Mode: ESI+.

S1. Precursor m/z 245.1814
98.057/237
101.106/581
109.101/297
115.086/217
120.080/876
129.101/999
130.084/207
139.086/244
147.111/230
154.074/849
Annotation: Fragments with one fitting formula: 101.106 C5H13N2+. No formula scored well. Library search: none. Observed at 5.8 min.

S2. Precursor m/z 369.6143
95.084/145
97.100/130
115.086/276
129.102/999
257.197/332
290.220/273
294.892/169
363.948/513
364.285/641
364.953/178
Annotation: Fragments with one fitting formula: 115.086 C5H11N2O+, 97.100 C7H13+. No formula scored well. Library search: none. Observed at 6.0 min.

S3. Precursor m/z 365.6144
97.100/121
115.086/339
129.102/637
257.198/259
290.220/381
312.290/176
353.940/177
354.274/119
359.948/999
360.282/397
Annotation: Fragments with one fitting formula: 115.086 C5H11N2O+, 97.100 C7H13+. No formula scored well. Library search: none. Observed at 6.1 min.

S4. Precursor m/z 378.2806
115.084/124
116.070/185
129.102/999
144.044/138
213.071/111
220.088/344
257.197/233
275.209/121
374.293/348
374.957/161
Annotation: Fragments with one fitting formula: 116.070 C5H10NO2+, 115.084 C5H11N2O+. No formula scored well. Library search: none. Observed at 6.2 min.

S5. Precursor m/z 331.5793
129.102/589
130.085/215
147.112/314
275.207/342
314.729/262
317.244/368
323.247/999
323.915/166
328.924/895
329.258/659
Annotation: No formula scored well. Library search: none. Observed at 6.2 min.

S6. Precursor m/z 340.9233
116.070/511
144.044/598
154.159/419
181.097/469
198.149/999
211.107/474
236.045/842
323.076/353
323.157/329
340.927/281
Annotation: Fragments with one fitting formula: 116.070 C5H10NO2+. No formula scored well. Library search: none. Observed at 5.7 min.

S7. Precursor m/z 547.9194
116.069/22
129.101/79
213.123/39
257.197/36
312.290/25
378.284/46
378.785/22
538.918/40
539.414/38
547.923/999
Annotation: Fragments with one fitting formula: 116.069 C5H10NO2+. No formula scored well. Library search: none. Observed at 6.2 min.

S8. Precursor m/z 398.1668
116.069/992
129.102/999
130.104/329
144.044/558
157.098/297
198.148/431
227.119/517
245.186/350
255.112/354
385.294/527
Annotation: Fragments with one fitting formula: 116.069 C5H10NO2+. Tentative formulas, best first: C21H24N3O5+ 0.10. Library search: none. Observed at 5.7 min.

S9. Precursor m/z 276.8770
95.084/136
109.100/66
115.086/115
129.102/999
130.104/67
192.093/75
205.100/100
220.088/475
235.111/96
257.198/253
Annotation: No formula scored well. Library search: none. Observed at 6.0 min.

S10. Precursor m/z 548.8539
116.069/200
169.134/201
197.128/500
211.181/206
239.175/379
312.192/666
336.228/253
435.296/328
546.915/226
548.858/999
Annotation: Fragments with one fitting formula: 116.069 C5H10NO2+. No formula scored well. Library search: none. Observed at 6.0 min.

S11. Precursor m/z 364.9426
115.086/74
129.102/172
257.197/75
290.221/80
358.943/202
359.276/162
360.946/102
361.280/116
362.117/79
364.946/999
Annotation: Fragments with one fitting formula: 115.086 C5H11N2O+. No formula scored well. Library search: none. Observed at 5.9 min.

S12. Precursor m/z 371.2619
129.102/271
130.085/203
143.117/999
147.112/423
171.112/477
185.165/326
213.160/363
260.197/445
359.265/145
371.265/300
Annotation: Tentative formulas, best first: C18H35N4O4+ 0.12. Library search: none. Observed at 5.8 min.

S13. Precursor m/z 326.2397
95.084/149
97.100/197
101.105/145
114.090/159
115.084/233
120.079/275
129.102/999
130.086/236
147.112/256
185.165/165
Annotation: Fragments with one fitting formula: 115.084 C5H11N2O+, 101.105 C5H13N2+, 97.100 C7H13+. Tentative formulas, best first: C17H32N3O3+ 0.10. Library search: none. Observed at 6.2 min.

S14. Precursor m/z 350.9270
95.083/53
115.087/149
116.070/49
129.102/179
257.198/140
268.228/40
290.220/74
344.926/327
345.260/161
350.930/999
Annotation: Fragments with one fitting formula: 116.070 C5H10NO2+, 115.087 C5H11N2O+. No formula scored well. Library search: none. Observed at 6.1 min.

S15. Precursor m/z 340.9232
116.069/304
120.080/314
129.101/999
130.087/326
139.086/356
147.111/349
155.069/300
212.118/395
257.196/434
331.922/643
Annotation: Fragments with one fitting formula: 116.069 C5H10NO2+. No formula scored well. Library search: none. Observed at 6.1 min.

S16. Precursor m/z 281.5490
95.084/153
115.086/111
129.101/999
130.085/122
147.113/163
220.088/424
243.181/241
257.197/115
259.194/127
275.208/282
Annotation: No formula scored well. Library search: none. Observed at 6.2 min.

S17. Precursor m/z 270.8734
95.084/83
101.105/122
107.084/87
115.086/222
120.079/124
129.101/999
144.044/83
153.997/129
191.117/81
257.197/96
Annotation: No formula scored well. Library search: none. Observed at 6.0 min.

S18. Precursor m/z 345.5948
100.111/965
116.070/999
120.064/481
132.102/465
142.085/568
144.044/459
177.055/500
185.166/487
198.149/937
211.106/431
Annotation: Fragments with one fitting formula: 120.064 C4H10NO3+, 116.070 C5H10NO2+, 100.111 C6H14N+. No formula scored well. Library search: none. Observed at 5.7 min.

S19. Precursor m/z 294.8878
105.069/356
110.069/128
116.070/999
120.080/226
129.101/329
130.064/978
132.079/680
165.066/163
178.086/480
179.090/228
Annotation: No formula scored well. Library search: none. Observed at 5.7 min.

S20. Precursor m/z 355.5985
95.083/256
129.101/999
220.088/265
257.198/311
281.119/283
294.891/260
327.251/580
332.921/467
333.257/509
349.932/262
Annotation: No formula scored well. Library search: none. Observed at 6.1 min.

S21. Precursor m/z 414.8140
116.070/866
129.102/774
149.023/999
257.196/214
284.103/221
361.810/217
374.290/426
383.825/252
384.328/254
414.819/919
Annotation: Fragments with one fitting formula: 116.070 C5H10NO2+. No formula scored well. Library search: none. Observed at 6.0 min.

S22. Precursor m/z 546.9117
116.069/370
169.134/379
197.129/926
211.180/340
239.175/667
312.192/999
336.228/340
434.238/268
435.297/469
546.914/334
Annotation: Fragments with one fitting formula: 116.069 C5H10NO2+. No formula scored well. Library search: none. Observed at 5.9 min.

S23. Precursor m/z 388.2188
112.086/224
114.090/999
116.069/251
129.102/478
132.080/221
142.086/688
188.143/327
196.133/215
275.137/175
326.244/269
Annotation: Ion formula probably C21H30N3O4+. A better scan would help confirm this. Estimated probability 0.69. Observed at 5.8 min.
Peaks: 275.137 = C15H19N2O3+; 196.133 = C11H18NO2+; 188.143 = C13H18N+; 142.086 = C7H12NO2+; 132.080 = C9H10N+; 116.069 = C5H10NO2+; 114.090 = C6H12NO+; 112.086 = C5H10N3+

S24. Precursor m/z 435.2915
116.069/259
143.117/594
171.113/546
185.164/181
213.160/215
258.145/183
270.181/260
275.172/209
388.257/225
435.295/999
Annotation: Fragments with one fitting formula: 116.069 C5H10NO2+. No formula scored well. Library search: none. Observed at 5.9 min.

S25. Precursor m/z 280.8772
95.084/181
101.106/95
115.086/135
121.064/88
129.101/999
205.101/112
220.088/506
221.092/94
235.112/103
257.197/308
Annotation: No formula scored well. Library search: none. Observed at 6.0 min.

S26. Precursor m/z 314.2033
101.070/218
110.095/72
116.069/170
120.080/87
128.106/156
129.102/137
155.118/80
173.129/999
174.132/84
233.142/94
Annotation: Ion formula probably C15H28N3O4+. This spectrum alone may not be enough to confirm it. Estimated probability 0.59. Observed at 5.8 min.
Peaks: 173.129 = C8H17N2O2+; 155.118 = C8H15N2O+; 128.106 = C7H14NO+; 120.080 = C8H10N+; 116.069 = C5H10NO2+; 110.095 = C7H12N+; 101.070 = C4H9N2O+

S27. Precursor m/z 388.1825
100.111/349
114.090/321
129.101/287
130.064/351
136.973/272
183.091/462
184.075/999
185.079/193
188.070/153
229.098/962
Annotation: Fragments with one fitting formula: 100.111 C6H14N+. No formula scored well. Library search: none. Observed at 6.0 min.

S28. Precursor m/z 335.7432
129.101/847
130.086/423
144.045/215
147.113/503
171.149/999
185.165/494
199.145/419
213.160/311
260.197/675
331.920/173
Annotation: No formula scored well. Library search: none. Observed at 6.2 min.

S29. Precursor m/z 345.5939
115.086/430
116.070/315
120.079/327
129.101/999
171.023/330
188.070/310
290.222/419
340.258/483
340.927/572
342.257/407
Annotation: Fragments with one fitting formula: 116.070 C5H10NO2+, 115.086 C5H11N2O+. No formula scored well. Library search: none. Observed at 6.1 min.

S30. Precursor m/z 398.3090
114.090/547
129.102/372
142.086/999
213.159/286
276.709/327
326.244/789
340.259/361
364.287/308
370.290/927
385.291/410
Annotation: No formula scored well. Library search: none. Observed at 6.1 min.

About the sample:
Organism: Photorhabdus or Xenorhabdus
MS platform: impact
Preparation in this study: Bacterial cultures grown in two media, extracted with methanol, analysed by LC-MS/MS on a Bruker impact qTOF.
Method: Bruker impact qTOF LC-MS/MS
Extract: methanol
Material: bacterial culture extract
Data set: PhotoXeno Thai screen
Repository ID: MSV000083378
